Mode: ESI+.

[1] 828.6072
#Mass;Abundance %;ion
310.2815;20;
309.2782;100;C20H37O2+
177.1122;5;C8H17O4+
133.0859;22;C6H13O3+
109.1012;5;C8H13+
95.0858;6;C7H11+
89.0598;35;C4H9O2+
87.0441;6;C4H7O2+
83.0858;5;C6H11+
81.0701;5;C6H9+
69.0703;5;C5H9+
Assignment: [M+NH4]+ of C42H82O14; a weak lead is CCCCCCCCC=CCCCCCCCC(=O)OCCOCCOCCOCCOCCOCCOCCOCCOCCOCCOCCOCCO or something close to it. tR 316 s.
Ranked candidates for C42H82O14 [M+NH4]+: CCCCCCCCC=CCCCCCCCC(=O)OCCOCCOCCOCCOCCOCCOCCOCCOCCOCCOCCOCCO (69%); none of these (31%)

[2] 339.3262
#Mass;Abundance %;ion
303.3040;23;C22H39+
149.1327;37;C11H17+
135.1169;37;C10H15+
125.0963;23;
123.1171;23;C9H15+
121.1013;41;
111.1168;30;C8H15+
109.1013;35;C8H13+
107.0855;30;C8H11+
97.1013;42;C7H13+
95.0856;55;C7H11+
85.1013;53;C6H13+
83.0857;51;C6H11+
81.0701;53;C6H9+
71.0859;85;C5H11+
69.0703;58;C5H9+
57.0704;100;C4H9+
55.0547;23;C4H7+
Assignment: [M+H-H2O]+ of C22H44O3; a weak lead is 8-hydroxydocosanoic acid, CCCCCCCCCCCCCCC(O)CCCCCCC(=O)O or something close to it. Class: Fatty Acyls. tR 314 s.

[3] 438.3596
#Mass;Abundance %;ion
385.3101;25;C26H41O2+
239.1490;41;
191.1794;24;C14H23+
189.1640;63;C14H21+
133.0859;65;
125.0960;33;
123.1169;25;C9H15+
121.1012;35;
109.1013;40;C8H13+
107.0856;31;C8H11+
97.1014;25;C7H13+
95.0856;51;C7H11+
89.0598;100;
87.0443;31;C4H7O2+
85.1013;24;C6H13+
81.0701;47;C6H9+
71.0859;56;C5H11+
57.0704;65;C4H9+
Assignment: C26H48NO4+; most likely C26H44O4 as [M+NH4]+. No structure assigned. This scan alone may not settle the call. tR 314 s.

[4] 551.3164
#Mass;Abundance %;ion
551.3167;100;C28H48NaO9+ (precursor)
477.2443;8;C24H38NaO8+
453.3598;10;
449.2531;14;
283.2627;60;C18H35O2+
133.0855;9;C6H13O3+
109.1011;9;C8H13+
95.0856;30;C7H11+
93.0697;11;C7H9+
89.0596;16;C4H9O2+
87.0439;9;C4H7O2+
85.1012;10;C6H13+
83.0857;8;C6H11+
81.0700;19;C6H9+
71.0858;21;C5H11+
69.0702;9;C5H9+
59.0608;9;
57.0704;19;C4H9+
Assignment: C28H48NaO9+; most likely C28H48O9 as [M+Na]+. No structure assigned. tR 313 s.

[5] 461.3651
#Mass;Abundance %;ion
177.0908;39;C11H13O2+
169.0861;40;C9H13O3+
151.0755;100;C9H11O2+
129.0550;39;C6H9O3+
123.1164;35;C9H15+
121.1015;37;
111.0442;38;C6H7O2+
109.1014;54;C8H13+
109.0649;56;C7H9O+
107.0854;32;C8H11+
105.0702;34;C8H9+
97.1015;36;C7H13+
95.0856;90;C7H11+
83.0858;43;C6H11+
81.0701;68;C6H9+
71.0859;54;C5H11+
69.0703;54;C5H9+
57.0704;67;C4H9+
Assignment: Ion formula C29H49O4+; adduct and structure open. This scan alone may not settle the call. tR 315 s.

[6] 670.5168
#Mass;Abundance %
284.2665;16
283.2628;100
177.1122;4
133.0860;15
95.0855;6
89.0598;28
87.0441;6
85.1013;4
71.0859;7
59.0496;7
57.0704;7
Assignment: Small ions: 95.0855 C7H11+, 89.0598 C4H9O2+, 87.0441 C4H7O2+, 71.0859 C5H11+, 59.0496 C3H7O+, 57.0704 C4H9+. Often a marker: 89.0598 (polyethylene glycol unit); isomers are possible. tR 314 s.

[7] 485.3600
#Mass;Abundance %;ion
451.3434;30;
425.3410;27;C29H45O2+
149.1324;23;C11H17+
137.1324;33;C10H17+
135.1167;26;C10H15+
123.1169;35;C9H15+
121.1012;33;
109.1013;65;C8H13+
97.1012;35;C7H13+
97.0648;36;C6H9O+
95.0856;100;C7H11+
93.0698;43;C7H9+
83.0857;35;C6H11+
81.0701;78;C6H9+
71.0858;33;C5H11+
69.0703;38;C5H9+
67.0545;31;C5H7+
57.0704;48;C4H9+
Assignment: Best ion formula, uncertain: C31H49O4+. tR 316 s.

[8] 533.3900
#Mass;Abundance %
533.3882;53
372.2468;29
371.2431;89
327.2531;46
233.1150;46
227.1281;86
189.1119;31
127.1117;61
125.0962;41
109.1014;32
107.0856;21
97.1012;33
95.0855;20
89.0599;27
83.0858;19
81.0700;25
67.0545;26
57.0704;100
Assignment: Best ion formula, uncertain: C28H54NO8+. tR 314 s.

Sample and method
Source: Homo sapiens
Acquired on: Q Exactive
Study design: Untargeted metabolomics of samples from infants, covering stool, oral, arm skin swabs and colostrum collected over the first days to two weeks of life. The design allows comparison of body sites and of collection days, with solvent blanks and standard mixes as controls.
This injection: method: C18 reverse phase, positive ESI, Q Exactive; time: day 6; material: arm skin swab; extract: ethanol-water (9:1)
Tags: SEED, untargeted metabolomics, fecal
